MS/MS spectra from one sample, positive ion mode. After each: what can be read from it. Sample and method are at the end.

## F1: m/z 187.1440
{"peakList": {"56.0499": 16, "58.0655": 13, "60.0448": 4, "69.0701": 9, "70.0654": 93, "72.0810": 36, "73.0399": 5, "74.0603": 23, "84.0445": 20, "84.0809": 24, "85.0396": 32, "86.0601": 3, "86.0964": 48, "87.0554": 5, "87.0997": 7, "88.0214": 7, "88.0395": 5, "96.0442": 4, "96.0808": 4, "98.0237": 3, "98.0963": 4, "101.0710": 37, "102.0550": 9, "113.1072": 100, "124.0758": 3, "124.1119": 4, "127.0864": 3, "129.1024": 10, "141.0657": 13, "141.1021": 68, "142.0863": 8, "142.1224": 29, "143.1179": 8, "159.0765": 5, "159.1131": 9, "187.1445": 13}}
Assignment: Best ion formula, uncertain: C9H19N2O2+. May be an in-source fragment. Elutes at 0.6 min.
Assigned peaks: 187.1445 = precursor | 159.1131 = C7H15N2O2+ (loss of C2H4) | 143.1179 = C7H15N2O+ (loss of C2H4O) | 142.1224 = C8H16NO+ (loss of CH3NO) | 142.0863 = C7H12NO2+ (loss of C2H7N) | 141.1021 = C7H13N2O+ (loss of C2H6O) | 129.1024 = C6H13N2O+ (loss of C3H6O) | 113.1072 = C6H13N2+ (loss of C3H6O2) | 102.0550 = C4H8NO2+ (loss of C5H11N) | 101.0710 = C4H9N2O+ (loss of C5H10O) | 88.0395 = C3H6NO2+ (loss of C6H13N) | 87.0554 = C3H7N2O+ | 86.0964 = C5H12N+ | 85.0396 = C3H5N2O+ | 84.0809 = C5H10N+ | 84.0445 = C4H6NO+ | 74.0603 = C3H8NO+ | 73.0399 = C2H5N2O+ | 72.0810 = C4H10N+ | 70.0654 = C4H8N+ | 69.0701 = C5H9+ | 60.0448 = C2H6NO+ | 58.0655 = C3H8N+ | 56.0499 = C3H6N+

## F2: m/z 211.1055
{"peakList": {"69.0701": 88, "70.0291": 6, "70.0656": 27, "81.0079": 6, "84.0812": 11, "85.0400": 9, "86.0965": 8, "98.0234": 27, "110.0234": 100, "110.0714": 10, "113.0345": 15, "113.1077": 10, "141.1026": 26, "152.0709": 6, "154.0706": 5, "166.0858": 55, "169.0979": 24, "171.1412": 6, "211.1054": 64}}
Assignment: Likely formula C8H16N2O3 ([M+Na]+, ion C8H16N2NaO3+). Likely class: Carboxylic acids and derivatives. Another ion of the same compound would help confirm this. Elutes at 0.6 min.
Assigned peaks: 211.1054 = precursor | 169.0979 = C8H13N2O2+ (loss of H3NaO) | 152.0709 = C8H10NO2+ (loss of H6NNaO) | 141.1026 = C7H13N2O+ (loss of CH3NaO2) | 113.1077 = C6H13N2+ (loss of C2H3NaO3) | 113.0345 = C4H5N2O2+ (loss of C4H11NaO) | 110.0234 = C5H4NO2+ | 98.0234 = C4H4NO2+ | 86.0965 = C5H12N+ | 85.0400 = C3H5N2O+ | 84.0812 = C5H10N+ | 81.0079 = C3HN2O+ | 70.0656 = C4H8N+ | 70.0291 = C3H4NO+ | 69.0701 = C5H9+

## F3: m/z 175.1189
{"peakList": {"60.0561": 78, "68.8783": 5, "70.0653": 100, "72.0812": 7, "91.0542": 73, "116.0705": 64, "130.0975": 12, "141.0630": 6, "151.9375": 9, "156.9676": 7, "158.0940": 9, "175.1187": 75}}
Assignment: [M+H]+ of C6H14N4O2; best candidate, uncertain: Arginine, NC(N)=NCCCC(N)C(=O)O. Likely class: Carboxylic acids and derivatives. Elutes at 0.8 min.
Assigned peaks: 175.1187 = precursor | 130.0975 = C5H12N3O+ (loss of CH3NO) | 116.0705 = C5H10NO2+ (loss of CH5N3) | 72.0812 = C4H10N+ | 70.0653 = C4H8N+
Ranked candidates for C6H14N4O2 [M+H]+: Arginine, NC(N)=NCCCC(N)C(=O)O (67%) | none of these (33%)

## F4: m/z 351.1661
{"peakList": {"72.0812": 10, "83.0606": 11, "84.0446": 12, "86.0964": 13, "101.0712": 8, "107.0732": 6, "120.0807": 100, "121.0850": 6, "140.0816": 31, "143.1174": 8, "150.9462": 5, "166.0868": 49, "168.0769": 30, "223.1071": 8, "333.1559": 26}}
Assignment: Likely Gln-Gly-Phe, NC(=O)CCC(N)C(=O)NCC(=O)NC(Cc1ccccc1)C(=O)O or a close isomer (C16H22N4O5, [M+H]+). Likely class: Polypeptides. Elutes at 1.2 min.
Assigned peaks: 333.1559 = C16H21N4O4+ (loss of H2O) | 223.1071 = C11H15N2O3+ | 168.0769 = C7H10N3O2+ | 166.0868 = C9H12NO2+ | 143.1174 = C7H15N2O+ | 140.0816 = C6H10N3O+ | 120.0807 = C8H10N+ | 101.0712 = C4H9N2O+ | 86.0964 = C5H12N+ | 84.0446 = C4H6NO+ | 83.0606 = C4H7N2+ | 72.0812 = C4H10N+
Ranked candidates for C16H22N4O5 [M+H]+: Gln-Gly-Phe, NC(=O)CCC(N)C(=O)NCC(=O)NC(Cc1ccccc1)C(=O)O (72%) | none of these (28%)

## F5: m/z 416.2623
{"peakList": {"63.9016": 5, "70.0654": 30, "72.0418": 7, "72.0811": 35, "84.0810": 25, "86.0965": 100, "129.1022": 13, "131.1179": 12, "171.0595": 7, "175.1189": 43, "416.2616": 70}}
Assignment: Small ions: 131.1179 C6H15N2O+, 129.1022 C6H13N2O+, 86.0965 C5H12N+, 84.0810 C5H10N+, 72.0811 C4H10N+, 70.0654 C4H8N+. Often a marker: 86.0965 (leucine or isoleucine immonium), 84.0810 (lysine or pipecolate immonium), 70.0654 (proline immonium); isomers are possible. Elutes at 2.0 min.

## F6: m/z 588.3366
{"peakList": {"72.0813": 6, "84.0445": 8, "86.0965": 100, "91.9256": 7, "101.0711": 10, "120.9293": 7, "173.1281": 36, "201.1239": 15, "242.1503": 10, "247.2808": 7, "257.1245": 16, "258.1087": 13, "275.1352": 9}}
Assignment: Small ions: 101.0711 C4H9N2O+, 86.0965 C5H12N+, 84.0445 C4H6NO+, 72.0813 C4H10N+. Often a marker: 86.0965 (leucine or isoleucine immonium); isomers are possible. Elutes at 2.2 min.

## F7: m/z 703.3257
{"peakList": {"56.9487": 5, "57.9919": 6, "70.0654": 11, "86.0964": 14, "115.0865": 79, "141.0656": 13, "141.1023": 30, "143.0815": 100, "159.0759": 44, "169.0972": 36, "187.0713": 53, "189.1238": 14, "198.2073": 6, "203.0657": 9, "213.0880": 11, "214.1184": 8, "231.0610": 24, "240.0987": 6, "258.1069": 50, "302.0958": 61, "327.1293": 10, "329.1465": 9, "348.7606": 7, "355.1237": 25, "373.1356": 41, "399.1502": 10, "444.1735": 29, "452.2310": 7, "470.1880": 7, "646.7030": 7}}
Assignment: Small ions: 169.0972 C8H13N2O2+, 159.0759 C6H11N2O3+, 143.0815 C6H11N2O2+, 141.1023 C7H13N2O+, 141.0656 C6H9N2O2+, 115.0865 C5H11N2O+, 86.0964 C5H12N+, 70.0654 C4H8N+. Elutes at 2.3 min.

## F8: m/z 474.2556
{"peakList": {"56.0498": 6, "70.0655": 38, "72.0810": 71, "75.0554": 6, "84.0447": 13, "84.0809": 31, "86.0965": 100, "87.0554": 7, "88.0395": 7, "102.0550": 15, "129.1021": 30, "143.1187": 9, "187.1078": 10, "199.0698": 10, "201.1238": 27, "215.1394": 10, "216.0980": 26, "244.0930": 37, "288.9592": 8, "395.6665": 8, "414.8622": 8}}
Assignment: Likely formula C20H35N5O8 ([M+H]+, ion C20H36N5O8+). A better scan would help confirm this. Elutes at 2.3 min.
Assigned peaks: 244.0930 = C9H14N3O5+ | 216.0980 = C8H14N3O4+ | 215.1394 = C10H19N2O3+ | 201.1238 = C9H17N2O3+ | 187.1078 = C8H15N2O3+ | 143.1187 = C7H15N2O+ | 129.1021 = C6H13N2O+ | 102.0550 = C4H8NO2+ | 88.0395 = C3H6NO2+ | 87.0554 = C3H7N2O+ | 86.0965 = C5H12N+ | 84.0809 = C5H10N+ | 84.0447 = C4H6NO+ | 75.0554 = C2H7N2O+ | 72.0810 = C4H10N+ | 70.0655 = C4H8N+ | 56.0498 = C3H6N+

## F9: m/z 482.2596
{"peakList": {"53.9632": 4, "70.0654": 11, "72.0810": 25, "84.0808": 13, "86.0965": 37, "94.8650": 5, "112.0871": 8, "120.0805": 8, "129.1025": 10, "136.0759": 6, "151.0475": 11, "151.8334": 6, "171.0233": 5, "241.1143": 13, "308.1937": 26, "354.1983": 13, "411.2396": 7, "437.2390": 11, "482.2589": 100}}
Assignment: Best ion formula, uncertain: C20H37N5NaO7+. Another ion of the same compound would help confirm this. Elutes at 2.3 min.
Assigned peaks: 482.2589 = precursor | 354.1983 = C12H28N5O7+ | 241.1143 = C6H17N4O6+ | 151.0475 = C5H8N2NaO2+ | 136.0759 = C8H10NO+ | 129.1025 = C6H13N2O+ | 120.0805 = C8H10N+ | 112.0871 = C5H10N3+ | 86.0965 = C5H12N+ | 84.0808 = C5H10N+ | 72.0810 = C4H10N+ | 70.0654 = C4H8N+

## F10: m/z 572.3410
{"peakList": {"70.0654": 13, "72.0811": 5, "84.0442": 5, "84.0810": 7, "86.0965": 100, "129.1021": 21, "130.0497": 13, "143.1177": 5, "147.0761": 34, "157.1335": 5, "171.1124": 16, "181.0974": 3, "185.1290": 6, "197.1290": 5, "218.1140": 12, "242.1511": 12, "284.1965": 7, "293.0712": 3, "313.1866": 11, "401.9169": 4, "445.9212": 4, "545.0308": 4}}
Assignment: Best ion formula, uncertain: C25H46N7O8+. Elutes at 2.4 min.
Assigned peaks: 284.1965 = C14H26N3O3+ | 197.1290 = C10H17N2O2+ | 185.1290 = C9H17N2O2+ | 171.1124 = C8H15N2O2+ | 157.1335 = C8H17N2O+ | 147.0761 = C5H11N2O3+ | 143.1177 = C7H15N2O+ | 130.0497 = C5H8NO3+ | 129.1021 = C6H13N2O+ | 86.0965 = C5H12N+ | 84.0810 = C5H10N+ | 84.0442 = C4H6NO+ | 72.0811 = C4H10N+ | 70.0654 = C4H8N+

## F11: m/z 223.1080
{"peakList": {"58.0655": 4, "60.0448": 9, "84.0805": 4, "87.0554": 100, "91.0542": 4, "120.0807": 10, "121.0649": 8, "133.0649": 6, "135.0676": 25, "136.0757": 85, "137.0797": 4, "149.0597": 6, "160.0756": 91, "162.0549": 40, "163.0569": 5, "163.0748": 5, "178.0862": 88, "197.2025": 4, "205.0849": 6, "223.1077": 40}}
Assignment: Best ion formula, uncertain: C11H15N2O3+. Elutes at 2.5 min.
Assigned peaks: 223.1077 = precursor | 178.0862 = C10H12NO2+ (loss of CH3NO) | 163.0748 = C10H11O2+ (loss of CH4N2O) | 162.0549 = C9H8NO2+ (loss of C2H7NO) | 160.0756 = C10H10NO+ (loss of CH5NO2) | 149.0597 = C9H9O2+ (loss of C2H6N2O) | 136.0757 = C8H10NO+ (loss of C3H5NO2) | 135.0676 = C8H9NO+• | 133.0649 = C9H9O+ (loss of C2H6N2O2) | 121.0649 = C8H9O+ | 120.0807 = C8H10N+ | 91.0542 = C7H7+ | 87.0554 = C3H7N2O+ | 84.0805 = C5H10N+ | 60.0448 = C2H6NO+

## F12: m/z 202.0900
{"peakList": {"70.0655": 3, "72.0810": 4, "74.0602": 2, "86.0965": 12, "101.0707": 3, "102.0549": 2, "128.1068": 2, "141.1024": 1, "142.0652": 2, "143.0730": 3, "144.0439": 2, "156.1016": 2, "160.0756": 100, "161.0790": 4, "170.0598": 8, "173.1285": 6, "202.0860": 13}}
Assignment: Small ions: 86.0965 C5H12N+. Elutes at 2.5 min.

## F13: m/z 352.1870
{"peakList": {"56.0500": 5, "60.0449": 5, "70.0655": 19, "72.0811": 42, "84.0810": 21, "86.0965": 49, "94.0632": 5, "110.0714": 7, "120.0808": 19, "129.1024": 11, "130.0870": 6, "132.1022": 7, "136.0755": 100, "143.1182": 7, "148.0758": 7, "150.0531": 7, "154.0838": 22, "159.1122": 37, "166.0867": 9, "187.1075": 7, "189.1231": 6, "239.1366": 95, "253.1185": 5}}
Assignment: Tentatively Val-Ser-Phe, CC(C)C(N)C(=O)NC(CO)C(=O)NC(Cc1ccccc1)C(=O)O or a related isomer (C17H25N3O5, [M+H]+). Likely class: Polypeptides. Elutes at 2.5 min.
Assigned peaks: 253.1185 = C12H17N2O4+ (loss of C5H9NO) | 189.1231 = C8H17N2O3+ | 187.1075 = C8H15N2O3+ | 166.0867 = C9H12NO2+ | 159.1122 = C7H15N2O2+ | 148.0758 = C9H10NO+ | 143.1182 = C7H15N2O+ | 136.0755 = C8H10NO+ | 132.1022 = C6H14NO2+ | 130.0870 = C6H12NO2+ | 129.1024 = C6H13N2O+ | 120.0808 = C8H10N+ | 110.0714 = C5H8N3+ | 86.0965 = C5H12N+ | 84.0810 = C5H10N+ | 72.0811 = C4H10N+ | 70.0655 = C4H8N+ | 60.0449 = C2H6NO+ | 56.0500 = C3H6N+
Ranked candidates for C17H25N3O5 [M+H]+: Val-Ser-Phe, CC(C)C(N)C(=O)NC(CO)C(=O)NC(Cc1ccccc1)C(=O)O (66%) | Ser-Val-Phe, CC(C)C(NC(=O)C(N)CO)C(=O)NC(Cc1ccccc1)C(=O)O (4%) | none of these (30%)

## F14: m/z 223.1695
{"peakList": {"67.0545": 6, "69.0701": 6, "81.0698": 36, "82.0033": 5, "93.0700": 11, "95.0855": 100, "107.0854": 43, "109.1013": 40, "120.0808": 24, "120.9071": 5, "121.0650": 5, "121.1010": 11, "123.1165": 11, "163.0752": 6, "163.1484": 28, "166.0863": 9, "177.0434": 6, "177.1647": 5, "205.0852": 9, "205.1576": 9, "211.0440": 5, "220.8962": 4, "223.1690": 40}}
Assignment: Losses from the precursor: C2H4O2 to 163.1484. Candidate ion formulas, none certain: C14H23O2+ 0.86. If C14H23O2+: assigned ions: 163.1484 C12H19+, 123.1165 C9H15+, 121.1010 C9H13+, 121.0650 C8H9O+, 109.1013 C8H13+, 107.0854 C8H11+, 95.0855 C7H11+, 93.0700 C7H9+, 81.0698 C6H9+, 69.0701 C5H9+, 67.0545 C5H7+. Elutes at 2.6 min.

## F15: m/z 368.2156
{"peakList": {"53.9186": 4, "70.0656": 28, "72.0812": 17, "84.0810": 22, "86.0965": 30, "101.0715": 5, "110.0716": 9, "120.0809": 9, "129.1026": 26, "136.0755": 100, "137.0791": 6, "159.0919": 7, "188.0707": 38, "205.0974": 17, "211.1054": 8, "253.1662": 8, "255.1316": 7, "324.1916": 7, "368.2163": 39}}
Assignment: Best ion formula, uncertain: C16H31N3NaO5+. A better scan would help confirm this. Elutes at 2.6 min.
Assigned peaks: 368.2163 = precursor | 255.1316 = C10H20N2NaO4+ | 211.1054 = C8H16N2NaO3+ | 188.0707 = C11H10NO2+ | 159.0919 = C10H11N2+ | 136.0755 = C8H10NO+ | 129.1026 = C6H13N2O+ | 120.0809 = C8H10N+ | 110.0716 = C5H8N3+ | 101.0715 = C4H9N2O+ | 86.0965 = C5H12N+ | 84.0810 = C5H10N+ | 72.0812 = C4H10N+ | 70.0656 = C4H8N+

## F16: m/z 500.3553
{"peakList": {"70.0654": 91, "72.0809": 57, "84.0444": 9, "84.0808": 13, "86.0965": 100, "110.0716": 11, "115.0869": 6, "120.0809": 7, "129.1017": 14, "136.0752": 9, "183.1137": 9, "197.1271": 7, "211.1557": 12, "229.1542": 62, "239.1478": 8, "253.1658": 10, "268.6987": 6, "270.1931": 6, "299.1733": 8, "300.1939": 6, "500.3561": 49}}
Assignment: Likely formula C23H45N7O5 ([M+H]+, ion C23H46N7O5+). Elutes at 2.6 min.
Assigned peaks: 500.3561 = precursor | 270.1931 = C12H24N5O2+ | 253.1658 = C12H21N4O2+ | 229.1542 = C11H21N2O3+ | 211.1557 = C10H19N4O+ | 183.1137 = C9H15N2O2+ | 136.0752 = C8H10NO+ | 129.1017 = C6H13N2O+ | 120.0809 = C8H10N+ | 115.0869 = C5H11N2O+ | 110.0716 = C5H8N3+ | 86.0965 = C5H12N+ | 84.0808 = C5H10N+ | 84.0444 = C4H6NO+ | 72.0809 = C4H10N+ | 70.0654 = C4H8N+

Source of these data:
Sample origin: Rattus norvegicus
Acquired on: Q Exactive
Material: cecum
Setting: site NY
Extract: 50% MeOH
Method: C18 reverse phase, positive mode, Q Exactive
Study: CMI - SEED - Cecum Metabolomics
Repository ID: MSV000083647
